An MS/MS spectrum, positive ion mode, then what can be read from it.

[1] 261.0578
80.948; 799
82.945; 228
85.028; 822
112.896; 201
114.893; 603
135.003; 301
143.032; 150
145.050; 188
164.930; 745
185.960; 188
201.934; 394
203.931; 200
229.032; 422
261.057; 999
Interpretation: Precursor loses CH4O to 229.032. Fragments with one fitting formula: 85.028 C4H5O2+. Eluted at 22 s.

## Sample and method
Organism or sample type: Mus musculus
Mass spectrometer: Q-Exactive
Preparation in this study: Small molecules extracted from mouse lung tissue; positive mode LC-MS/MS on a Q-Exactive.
Sample metadata: medium: high-fat diet; material: lung tissue; genotype: LDLR knockout; latitude and longitude as deposited: 32.84 N, 117.26 W; method: positive mode LC-MS/MS, Q-Exactive; treatment: air control; setting: On counter; time: 8 weeks
Project: Mouse Lung Tissue Extract
Keywords: Mouse, Lung
